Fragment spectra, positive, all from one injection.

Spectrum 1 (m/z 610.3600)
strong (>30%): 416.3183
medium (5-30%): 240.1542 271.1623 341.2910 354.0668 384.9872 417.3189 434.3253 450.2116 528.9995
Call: Best ion formula, uncertain: C32H52NO10+. RT 3.7 min.
Structure candidates for C32H51NO10 [M+H]+, most likely first: CC(CCC(=O)NCC(=O)O)C1CCC2C3CCC4CC(OC5OC(C(=O)O)C(O)C(O)C5O)CCC4(C)C3CCC12C 40%; other 60%
Peak formulas, by exact mass: 450.2116 = C23H32NO8+; 434.3253 = C26H44NO4+; 416.3183 = C26H42NO3+

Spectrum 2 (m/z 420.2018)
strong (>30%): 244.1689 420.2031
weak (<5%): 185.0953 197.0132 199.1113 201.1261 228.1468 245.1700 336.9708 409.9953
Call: [M+H]+ of C22H29NO7; a weak lead is O=C(O)C1OC(Oc2ccc3c(c2)C24CCCCC2C(C3)NCC4)C(O)C(O)C1O or something close to it. RT 2.2 min.
Structure candidates for C22H29NO7 [M+H]+, most likely first: O=C(O)C1OC(Oc2ccc3c(c2)C24CCCCC2C(C3)NCC4)C(O)C(O)C1O 65%; O=C(O)C1OC(Oc2ccc3c(c2)C24CCNC(CC2)CC4CC3)C(O)C(O)C1O 4%; other 31%
Peak formulas, by exact mass: 420.2031 = precursor; 244.1689 = C16H22NO+; 201.1261 = C14H17O+; 199.1113 = C14H15O+; 185.0953 = C13H13O+

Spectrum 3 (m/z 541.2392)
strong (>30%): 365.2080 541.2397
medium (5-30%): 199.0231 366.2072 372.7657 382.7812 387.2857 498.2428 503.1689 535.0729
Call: Best ion formula, uncertain: C28H38NaO9+. This scan alone may not settle the call. RT 4.3 min.
Peak formulas, by exact mass: 541.2397 = precursor; 365.2080 = C22H30NaO3+

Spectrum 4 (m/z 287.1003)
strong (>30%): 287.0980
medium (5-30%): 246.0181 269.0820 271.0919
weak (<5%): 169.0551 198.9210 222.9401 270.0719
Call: Ion formula C13H16N2NaO4+; adduct and structure open. This scan alone may not settle the call. RT 2.2 min.

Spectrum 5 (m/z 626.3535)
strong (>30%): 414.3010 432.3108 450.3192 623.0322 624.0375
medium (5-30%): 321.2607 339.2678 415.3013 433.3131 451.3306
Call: C32H52NO11+; most likely C32H51NO11 as [M+H]+. No structure assigned. Class: Steroids and steroid derivatives. RT 3.5 min.
Structure candidates for C32H51NO11 [M+H]+, most likely first: Glycochenodeoxycholic acid 3-glucuronide, CC(CCC(=O)NCC(=O)O)C1CCC2C3C(O)CC4CC(OC5OC(C(=O)O)C(O)C(O)C5O)CCC4(C)C3CCC12C 24%; CC(CCC(=O)NCC(=O)O)C1CCC2C3CCC4CC(OC5OC(C(=O)O)C(O)C(O)C5O)CCC4(C)C3CC(O)C12C (in silico) 5%; other 71%
Peak formulas, by exact mass: 451.3306 = C23H47O8+; 450.3192 = C26H44NO5+; 432.3108 = C26H42NO4+; 414.3010 = C26H40NO3+; 339.2678 = C24H35O+

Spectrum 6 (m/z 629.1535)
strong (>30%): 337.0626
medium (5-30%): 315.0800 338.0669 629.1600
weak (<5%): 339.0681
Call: Tentative formulas, best first: C30H29O15+, score 0.19. RT 0.3 min.

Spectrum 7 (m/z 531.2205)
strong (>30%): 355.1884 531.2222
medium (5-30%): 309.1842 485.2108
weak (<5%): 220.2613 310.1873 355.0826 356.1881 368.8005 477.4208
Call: C26H36NaO10+; most likely C26H36O10 as [M+Na]+. No structure assigned. RT 3.8 min.
Peak formulas, by exact mass: 531.2222 = precursor; 485.2108 = C25H34NaO8+ (loss of CH2O2); 355.1884 = C20H28NaO4+; 355.0826 = C17H16NaO7+

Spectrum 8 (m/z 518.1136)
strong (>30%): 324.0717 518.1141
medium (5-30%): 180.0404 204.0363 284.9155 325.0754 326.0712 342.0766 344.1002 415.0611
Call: [M+H]+ of C24H21ClFN3O7; a weak lead is 1-hydroxymidazolam beta-glucuronide, O=C(O)C1OC(OCc2ncc3n2-c2ccc(Cl)cc2C(c2ccccc2F)=NC3)C(O)C(O)C1O or something close to it. Class: Benzodiazepines. RT 2.8 min.
Structure candidates for C24H21ClFN3O7 [M+H]+, most likely first: 1-hydroxymidazolam beta-glucuronide, O=C(O)C1OC(OCc2ncc3n2-c2ccc(Cl)cc2C(c2ccccc2F)=NC3)C(O)C(O)C1O 40%; 4-hydroxymidazolam beta-glucuronide, Cc1ncc2n1-c1ccc(Cl)cc1C(c1ccccc1F)=NC2OC1OC(C(=O)O)C(O)C(O)C1O 16%; O=C(O)C1OC(OCc2cnc3n2-c2ccc(Cl)cc2C(c2ccccc2F)=NC3)C(O)C(O)C1O 9%; other 35%
Peak formulas, by exact mass: 518.1141 = precursor; 415.0611 = C21H16ClO7+; 204.0363 = C3H11ClN3O5+

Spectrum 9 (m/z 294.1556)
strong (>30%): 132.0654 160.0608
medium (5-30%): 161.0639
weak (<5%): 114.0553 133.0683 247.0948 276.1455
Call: C12H24NO7+; most likely C12H23NO7 as [M+H]+. No structure assigned. Class: Carboxylic acids and derivatives. RT 0.4 min.
Peak formulas, by exact mass: 276.1455 = C12H22NO6+ (loss of H2O); 160.0608 = C6H10NO4+; 132.0654 = C5H10NO3+

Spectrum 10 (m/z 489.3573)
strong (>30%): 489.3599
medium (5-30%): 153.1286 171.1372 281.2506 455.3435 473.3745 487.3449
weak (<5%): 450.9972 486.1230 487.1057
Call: Best ion formula, uncertain: C30H49O5+. RT 5.1 min.

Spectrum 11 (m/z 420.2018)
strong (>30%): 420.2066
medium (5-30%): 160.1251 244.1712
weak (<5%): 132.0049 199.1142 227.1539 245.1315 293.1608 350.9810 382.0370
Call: [M+H]+ of C22H29NO7; a weak lead is O=C(O)C1OC(Oc2ccc3c(c2)C24CCCCC2C(C3)NCC4)C(O)C(O)C1O or something close to it. RT 2.1 min.
Structure candidates for C22H29NO7 [M+H]+, most likely first: O=C(O)C1OC(Oc2ccc3c(c2)C24CCCCC2C(C3)NCC4)C(O)C(O)C1O 57%; other 43%
Peak formulas, by exact mass: 420.2066 = precursor; 293.1608 = C13H25O7+; 245.1315 = C19H17+; 244.1712 = C16H22NO+

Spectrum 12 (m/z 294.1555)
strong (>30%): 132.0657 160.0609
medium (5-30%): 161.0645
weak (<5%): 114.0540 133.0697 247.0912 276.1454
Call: C12H24NO7+; most likely C12H23NO7 as [M+H]+. No structure assigned. RT 0.4 min.
Peak formulas, by exact mass: 276.1454 = C12H22NO6+ (loss of H2O); 160.0609 = C6H10NO4+; 132.0657 = C5H10NO3+

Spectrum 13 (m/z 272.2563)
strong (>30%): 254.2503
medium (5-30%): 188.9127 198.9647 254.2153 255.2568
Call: C16H34NO2+; most likely C16H33NO2 as [M+H]+. No structure assigned. RT 3.8 min.
Peak formulas, by exact mass: 254.2503 = C16H32NO+ (loss of H2O)

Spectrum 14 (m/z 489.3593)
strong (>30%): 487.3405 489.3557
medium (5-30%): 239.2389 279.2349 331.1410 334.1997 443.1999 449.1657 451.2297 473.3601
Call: Ion formula C30H49O5+; adduct and structure open. This scan alone may not settle the call. RT 4.9 min.

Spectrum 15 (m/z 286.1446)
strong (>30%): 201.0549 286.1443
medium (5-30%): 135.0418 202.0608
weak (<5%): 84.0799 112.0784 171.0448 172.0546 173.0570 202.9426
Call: Ion formula C17H20NO3+; adduct and structure open. This scan alone may not settle the call. RT 3.9 min.
Peak formulas, by exact mass: 286.1443 = precursor; 201.0549 = C12H9O3+ (loss of C5H11N); 171.0448 = C11H7O2+

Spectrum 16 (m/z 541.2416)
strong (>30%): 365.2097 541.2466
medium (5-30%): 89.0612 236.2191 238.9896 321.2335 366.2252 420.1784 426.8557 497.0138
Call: Best ion formula, uncertain: C28H38NaO9+. This scan alone may not settle the call. RT 4.3 min.

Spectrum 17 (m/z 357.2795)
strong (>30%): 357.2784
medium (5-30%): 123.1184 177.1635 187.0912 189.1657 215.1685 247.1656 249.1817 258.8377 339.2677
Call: Best ion formula, uncertain: C24H37O2+. RT 4.1 min.

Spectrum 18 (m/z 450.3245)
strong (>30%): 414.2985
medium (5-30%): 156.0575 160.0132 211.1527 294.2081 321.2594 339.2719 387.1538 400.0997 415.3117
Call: Tentatively glycodeoxycholic acid, CC(CCC(=O)NCC(=O)O)C1CCC2C3CCC4CC(O)CCC4(C)C3CC(O)C12C (C26H43NO5, [M+H]+). Class: Steroids and steroid derivatives. RT 3.7 min.
Structure candidates for C26H43NO5 [M+H]+, most likely first: glycodeoxycholic acid, CC(CCC(=O)NCC(=O)O)C1CCC2C3CCC4CC(O)CCC4(C)C3CC(O)C12C 58%; Glycohyodeoxycholic acid, CC(CCC(=O)NCC(=O)O)C1CCC2C3CC(O)C4CC(O)CCC4(C)C3CCC12C 5%; other 37%
Peak formulas, by exact mass: 414.2985 = C26H40NO3+ (loss of 2 H2O); 339.2719 = C24H35O+; 321.2594 = C24H33+; 294.2081 = C17H28NO3+

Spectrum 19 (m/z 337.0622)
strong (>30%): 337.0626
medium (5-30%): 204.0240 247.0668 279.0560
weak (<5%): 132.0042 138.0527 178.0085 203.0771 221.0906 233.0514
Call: Tentative formulas, best first: C9H13N4O10+, score 0.12. RT 0.2 min.

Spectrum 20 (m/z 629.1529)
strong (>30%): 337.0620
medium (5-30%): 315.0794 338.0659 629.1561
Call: Tentative formulas, best first: C30H29O15+, score 0.25. RT 0.3 min.

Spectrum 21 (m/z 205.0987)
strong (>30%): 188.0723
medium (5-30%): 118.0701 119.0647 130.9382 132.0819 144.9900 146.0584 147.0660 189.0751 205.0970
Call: [M+H]+ of C11H12N2O2, probably Tryptophan, NC(Cc1c[nH]c2ccccc12)C(=O)O. This scan alone may not settle the call. RT 1.2 min.
Structure candidates for C11H12N2O2 [M+H]+, most likely first: Tryptophan, NC(Cc1c[nH]c2ccccc12)C(=O)O 70%; other 30%
Peak formulas, by exact mass: 205.0970 = precursor; 188.0723 = C11H10NO2+ (loss of NH3); 146.0584 = C9H8NO+ (loss of C2H5NO); 132.0819 = C9H10N+ from *Cc1c[nH]c2ccccc12

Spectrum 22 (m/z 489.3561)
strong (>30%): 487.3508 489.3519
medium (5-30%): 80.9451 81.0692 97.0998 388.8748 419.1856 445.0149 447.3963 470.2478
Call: Ion formula C30H49O5+; adduct and structure open. This scan alone may not settle the call. Some main peaks are unassigned, so the spectrum may be mixed. RT 5.0 min.

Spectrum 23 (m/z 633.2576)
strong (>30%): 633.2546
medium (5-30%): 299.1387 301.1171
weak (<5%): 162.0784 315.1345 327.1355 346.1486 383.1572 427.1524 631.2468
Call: Best ion formula, uncertain: C33H37N4O9+. The call may need more than this one scan. RT 3.7 min.
Peak formulas, by exact mass: 633.2546 = precursor; 346.1486 = C15H24NO8+; 299.1387 = C17H19N2O3+

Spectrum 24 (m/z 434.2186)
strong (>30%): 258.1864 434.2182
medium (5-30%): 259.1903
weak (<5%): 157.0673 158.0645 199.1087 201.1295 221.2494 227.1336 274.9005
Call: [M+H]+ of C23H31NO7; a weak lead is dextrorphan O-glucuronide, CN1CCC23CCCCC2C1Cc1ccc(OC2OC(C(=O)O)C(O)C(O)C2O)cc13 or something close to it. RT 2.2 min.
Structure candidates for C23H31NO7 [M+H]+, most likely first: dextrorphan O-glucuronide, CN1CCC23CCCCC2C1Cc1ccc(OC2OC(C(=O)O)C(O)C(O)C2O)cc13 66%; C[N+]1(C2OC(C(=O)[O-])C(O)C(O)C2O)CCC23CCCCC2C1Cc1ccc(O)cc13 (in silico) 3%; other 31%
Peak formulas, by exact mass: 434.2182 = precursor; 258.1864 = C17H24NO+; 201.1295 = C14H17O+

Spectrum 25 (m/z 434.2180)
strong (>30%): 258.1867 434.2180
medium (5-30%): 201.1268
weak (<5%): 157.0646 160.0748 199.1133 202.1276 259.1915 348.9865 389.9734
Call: [M+H]+ of C23H31NO7; a weak lead is dextrorphan O-glucuronide, CN1CCC23CCCCC2C1Cc1ccc(OC2OC(C(=O)O)C(O)C(O)C2O)cc13 or something close to it. RT 2.2 min.
Structure candidates for C23H31NO7 [M+H]+, most likely first: dextrorphan O-glucuronide, CN1CCC23CCCCC2C1Cc1ccc(OC2OC(C(=O)O)C(O)C(O)C2O)cc13 66%; C[N+]1(C2OC(C(=O)[O-])C(O)C(O)C2O)CCC23CCCCC2C1Cc1ccc(O)cc13 (in silico) 3%; other 31%
Peak formulas, by exact mass: 434.2180 = precursor; 258.1867 = C17H24NO+; 201.1268 = C14H17O+; 199.1133 = C14H15O+

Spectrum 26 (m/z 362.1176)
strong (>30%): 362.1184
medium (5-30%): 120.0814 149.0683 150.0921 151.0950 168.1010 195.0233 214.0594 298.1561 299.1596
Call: [M+H]+ of C17H19N3O4S, probably Omeprazole sulfone, COc1ccc2nc(S(=O)(=O)Cc3ncc(C)c(OC)c3C)[nH]c2c1. RT 3.0 min.
Structure candidates for C17H19N3O4S [M+H]+, most likely first: Omeprazole sulfone, COc1ccc2nc(S(=O)(=O)Cc3ncc(C)c(OC)c3C)[nH]c2c1 82%; 5-hydroxyomeprazole, COc1ccc2nc([S+]([O-])Cc3ncc(CO)c(OC)c3C)[nH]c2c1 5%; COc1c(C)cnc(CS(=O)(=O)c2nc3ccccc3n2OC)c1C 4%; other 9%
Peak formulas, by exact mass: 362.1184 = precursor; 298.1561 = C17H20N3O2+ (loss of O2S); 214.0594 = C11H8N3O2+; 168.1010 = C9H14NO2+; 150.0921 = C9H12NO+ from *Cc1ncc(C)c(OC)c1C; 120.0814 = C8H10N+

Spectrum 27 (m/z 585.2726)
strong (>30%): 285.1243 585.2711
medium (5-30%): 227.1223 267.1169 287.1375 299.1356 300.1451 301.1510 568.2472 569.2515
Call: Best ion formula, uncertain: C33H37N4O6+. RT 2.9 min.
Peak formulas, by exact mass: 585.2711 = precursor; 568.2472 = C33H34N3O6+ (loss of NH3); 301.1510 = C12H21N4O5+; 300.1451 = C14H22NO6+; 267.1169 = C21H15+; 227.1223 = C7H19N2O6+

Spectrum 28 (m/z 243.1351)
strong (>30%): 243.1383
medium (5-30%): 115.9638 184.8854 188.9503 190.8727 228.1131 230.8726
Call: Best ion formula, uncertain: C14H20NaO2+. RT 4.4 min.

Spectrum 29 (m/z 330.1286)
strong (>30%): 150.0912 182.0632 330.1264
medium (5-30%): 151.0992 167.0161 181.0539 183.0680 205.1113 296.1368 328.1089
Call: [M+H]+ of C17H19N3O2S, probably Ufiprazole, COc1ccc2nc(SCc3ncc(C)c(OC)c3C)[nH]c2c1. RT 2.9 min.
Structure candidates for C17H19N3O2S [M+H]+, most likely first: Ufiprazole, COc1ccc2nc(SCc3ncc(C)c(OC)c3C)[nH]c2c1 85%; other 15%
Peak formulas, by exact mass: 330.1264 = precursor; 296.1368 = C17H18N3O2+ (loss of H2S); 182.0632 = C9H12NOS+ from *SCc1ncc(C)c(OC)c1C; 167.0161 = C8H7O2S+; 150.0912 = C9H12NO+ from *Cc1ncc(C)c(OC)c1C

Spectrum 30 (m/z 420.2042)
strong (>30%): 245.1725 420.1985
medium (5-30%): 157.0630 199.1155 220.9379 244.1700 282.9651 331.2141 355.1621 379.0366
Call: [M+H]+ of C22H29NO7; a weak lead is O=C(O)C1OC(Oc2ccc3c(c2)C24CCCCC2C(C3)NCC4)C(O)C(O)C1O or something close to it. RT 2.2 min.
Structure candidates for C22H29NO7 [M+H]+, most likely first: O=C(O)C1OC(Oc2ccc3c(c2)C24CCCCC2C(C3)NCC4)C(O)C(O)C1O 60%; other 40%
Peak formulas, by exact mass: 420.1985 = precursor; 245.1725 = C13H25O4+; 244.1700 = C16H22NO+; 157.0630 = C11H9O+

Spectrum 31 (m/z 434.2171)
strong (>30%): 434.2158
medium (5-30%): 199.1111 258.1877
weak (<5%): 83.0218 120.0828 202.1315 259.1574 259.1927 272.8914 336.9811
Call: [M+H]+ of C23H31NO7; a weak lead is dextrorphan O-glucuronide, CN1CCC23CCCCC2C1Cc1ccc(OC2OC(C(=O)O)C(O)C(O)C2O)cc13 or something close to it. This scan alone may not settle the call. RT 2.1 min.
Structure candidates for C23H31NO7 [M+H]+, most likely first: dextrorphan O-glucuronide, CN1CCC23CCCCC2C1Cc1ccc(OC2OC(C(=O)O)C(O)C(O)C2O)cc13 67%; CN1CCC23CCC1CC2CCc1ccc(OC2OC(C(=O)O)C(O)C(O)C2O)cc13 3%; other 30%
Peak formulas, by exact mass: 434.2158 = precursor; 258.1877 = C17H24NO+; 199.1111 = C14H15O+

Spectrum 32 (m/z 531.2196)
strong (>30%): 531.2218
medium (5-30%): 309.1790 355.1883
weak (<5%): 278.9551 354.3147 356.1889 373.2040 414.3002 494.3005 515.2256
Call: Best ion formula, uncertain: C26H36NaO10+. RT 3.8 min.

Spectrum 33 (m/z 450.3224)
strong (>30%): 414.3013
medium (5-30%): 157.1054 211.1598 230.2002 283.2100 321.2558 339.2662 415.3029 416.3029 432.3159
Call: C26H44NO5+; most likely C26H43NO5 as [M+H]+. No structure assigned. Class: Steroids and steroid derivatives. RT 3.8 min.
Structure candidates for C26H43NO5 [M+H]+, most likely first: glycodeoxycholic acid, CC(CCC(=O)NCC(=O)O)C1CCC2C3CCC4CC(O)CCC4(C)C3CC(O)C12C 30%; Glycohyodeoxycholic acid, CC(CCC(=O)NCC(=O)O)C1CCC2C3CC(O)C4CC(O)CCC4(C)C3CCC12C 5%; other 65%
Peak formulas, by exact mass: 432.3159 = C26H42NO4+ (loss of H2O); 414.3013 = C26H40NO3+ (loss of 2 H2O); 339.2662 = C24H35O+; 321.2558 = C24H33+

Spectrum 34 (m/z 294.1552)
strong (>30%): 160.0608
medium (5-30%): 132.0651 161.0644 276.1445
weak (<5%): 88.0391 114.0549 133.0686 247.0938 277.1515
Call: C12H24NO7+; most likely C12H23NO7 as [M+H]+. No structure assigned. Class: Carboxylic acids and derivatives. RT 0.4 min.
Peak formulas, by exact mass: 276.1445 = C12H22NO6+ (loss of H2O); 160.0608 = C6H10NO4+; 132.0651 = C5H10NO3+

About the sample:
Sample origin: Homo sapiens
MS platform: maXis
Preparation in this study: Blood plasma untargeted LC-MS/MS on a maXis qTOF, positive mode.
Method: LC-MS/MS positive mode maXis
Time: 240 min after dosing
Clinical group: before antibiotics
Treatment: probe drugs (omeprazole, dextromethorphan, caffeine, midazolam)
Material: blood plasma
Project: INN - Drug Metabolism Blood
Tags: blood, human, mass spectrometry, metabolomics, untargeted, drug metabolism
